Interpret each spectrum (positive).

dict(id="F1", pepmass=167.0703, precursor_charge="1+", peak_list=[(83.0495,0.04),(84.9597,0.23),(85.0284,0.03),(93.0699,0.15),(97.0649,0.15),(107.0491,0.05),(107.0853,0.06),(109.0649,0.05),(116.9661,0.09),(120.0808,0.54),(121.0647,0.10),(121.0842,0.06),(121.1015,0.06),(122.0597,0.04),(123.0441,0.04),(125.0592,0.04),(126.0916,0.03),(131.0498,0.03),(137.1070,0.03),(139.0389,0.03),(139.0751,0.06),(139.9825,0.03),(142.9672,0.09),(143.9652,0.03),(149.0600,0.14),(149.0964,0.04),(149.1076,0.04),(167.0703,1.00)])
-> Losses from the precursor: H2O to 149.0600, CO to 139.0751, CH2O2 to 121.0647, C2H2O3 to 93.0699. Fragments with one fitting formula: 139.0389 C7H7O3+, 123.0441 C7H7O2+, 121.0647 C8H9O+, 109.0649 C7H9O+, 107.0853 C8H11+, 107.0491 C7H7O+, 97.0649 C6H9O+, 93.0699 C7H9+, 83.0495 C5H7O+. Retention 1.0 min.

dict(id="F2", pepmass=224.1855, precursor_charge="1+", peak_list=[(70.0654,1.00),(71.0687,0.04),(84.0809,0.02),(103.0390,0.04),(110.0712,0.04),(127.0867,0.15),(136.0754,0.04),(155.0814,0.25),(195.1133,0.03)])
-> Best ion formula, uncertain: C10H26NO4+. This scan alone may not settle the call. Estimated probability 0.71. Retention 1.0 min.
Peak formulas, by exact mass: m/z 70.0654 C4H8N+; m/z 103.0390 C4H7O3+
Candidates for C10H22O4 [M+NH4]+, with the chance of each: Triethylene glycol monobutyl ether, CCCCOCCOCCOCCO, p=10%; something else, p=90%

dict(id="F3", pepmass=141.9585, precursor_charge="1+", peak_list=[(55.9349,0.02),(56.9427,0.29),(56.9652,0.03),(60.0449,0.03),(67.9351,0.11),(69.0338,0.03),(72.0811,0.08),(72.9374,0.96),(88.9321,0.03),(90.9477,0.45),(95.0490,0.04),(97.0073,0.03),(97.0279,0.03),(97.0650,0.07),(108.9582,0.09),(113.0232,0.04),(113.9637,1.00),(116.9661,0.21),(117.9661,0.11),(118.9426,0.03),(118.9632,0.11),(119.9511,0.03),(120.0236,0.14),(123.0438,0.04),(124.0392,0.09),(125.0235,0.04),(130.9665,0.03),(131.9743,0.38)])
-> Likely inorganic or metal-containing ion. Estimated probability 0.80. Retention 1.0 min.

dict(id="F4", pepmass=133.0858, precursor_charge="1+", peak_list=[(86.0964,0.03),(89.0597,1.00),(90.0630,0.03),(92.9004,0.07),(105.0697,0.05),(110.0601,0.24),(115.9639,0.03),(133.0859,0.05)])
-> Tentatively Paraldehyde, CC1OC(C)OC(C)O1 or a related isomer (C6H12O3, [M+H]+). Estimated probability 0.51. Retention 1.0 min.
Peak formulas, by exact mass: m/z 89.0597 C4H9O2+ (loss of C2H4O); m/z 133.0859 C6H13O3+ precursor
Candidates for C6H12O3 [M+H]+, with the chance of each: Paraldehyde, CC1OC(C)OC(C)O1, p=16%; 9-Crown-3, C1COCCOCCO1, p=16%; something else, p=68%

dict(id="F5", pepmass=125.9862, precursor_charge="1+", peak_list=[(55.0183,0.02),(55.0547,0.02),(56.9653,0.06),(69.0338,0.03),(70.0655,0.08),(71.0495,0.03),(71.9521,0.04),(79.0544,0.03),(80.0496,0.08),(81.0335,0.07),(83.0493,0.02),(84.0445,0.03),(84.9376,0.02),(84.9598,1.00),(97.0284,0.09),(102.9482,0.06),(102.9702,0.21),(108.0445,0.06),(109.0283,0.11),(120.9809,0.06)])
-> Probably not a sample metabolite as such: calcium adduct ion, CaC3H4NO2+. Estimated probability 0.65. Retention 1.1 min.

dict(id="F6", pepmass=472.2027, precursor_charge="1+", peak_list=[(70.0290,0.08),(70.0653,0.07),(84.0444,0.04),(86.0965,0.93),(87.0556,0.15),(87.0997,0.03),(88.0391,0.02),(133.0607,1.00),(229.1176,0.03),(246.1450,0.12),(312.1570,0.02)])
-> Best ion formula, uncertain: C19H30N5O9+. Estimated probability 0.61. Retention 1.0 min.
Peak formulas, by exact mass: m/z 70.0290 C3H4NO+; m/z 70.0653 C4H8N+; m/z 86.0965 C5H12N+; m/z 87.0556 C3H7N2O+; m/z 133.0607 C4H9N2O3+; m/z 246.1450 C10H20N3O4+
Candidates for C19H29N5O9 [M+H]+, with the chance of each: CC(C)CC(NC(=O)C(CC(=O)O)NC(=O)C1CCC(=O)N1)C(=O)NC(CC(N)=O)C(=O)O (in silico), p=15%; something else, p=85%

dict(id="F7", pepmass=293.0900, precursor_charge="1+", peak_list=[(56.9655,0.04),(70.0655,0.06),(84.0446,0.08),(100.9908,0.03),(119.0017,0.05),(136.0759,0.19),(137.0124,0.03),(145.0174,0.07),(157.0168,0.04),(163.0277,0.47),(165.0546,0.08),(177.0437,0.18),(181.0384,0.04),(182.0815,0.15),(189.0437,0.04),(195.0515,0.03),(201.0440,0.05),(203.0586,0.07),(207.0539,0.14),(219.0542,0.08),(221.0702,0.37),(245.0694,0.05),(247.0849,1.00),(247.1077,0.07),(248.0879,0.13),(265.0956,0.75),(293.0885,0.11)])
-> Losses from the precursor: CO to 265.0956, CH2O2 to 247.0849. Fragments with one fitting formula: 136.0759 C8H10NO+, 84.0446 C4H6NO+, 70.0655 C4H8N+. Retention 1.0 min.

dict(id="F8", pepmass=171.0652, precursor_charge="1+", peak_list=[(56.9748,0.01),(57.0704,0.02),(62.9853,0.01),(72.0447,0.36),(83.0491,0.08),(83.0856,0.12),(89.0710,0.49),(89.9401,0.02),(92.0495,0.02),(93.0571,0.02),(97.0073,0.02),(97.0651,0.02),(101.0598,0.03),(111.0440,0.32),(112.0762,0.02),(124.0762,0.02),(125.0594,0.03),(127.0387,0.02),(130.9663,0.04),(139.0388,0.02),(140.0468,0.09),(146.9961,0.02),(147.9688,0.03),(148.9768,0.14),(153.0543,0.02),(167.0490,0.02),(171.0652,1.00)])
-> C8H11O4+; most likely C8H10O4 as [M+H]+. No structure assigned. Retention 1.1 min.

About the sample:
Organism: Homo sapiens
Mass spectrometer: Q Exactive
Preparation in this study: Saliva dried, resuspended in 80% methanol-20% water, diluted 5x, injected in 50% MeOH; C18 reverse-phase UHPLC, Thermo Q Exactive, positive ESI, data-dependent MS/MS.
Extract: 80% methanol
Material: saliva
Time: 10:00 h
Dataset: SEED - Saliva Dataset
Repository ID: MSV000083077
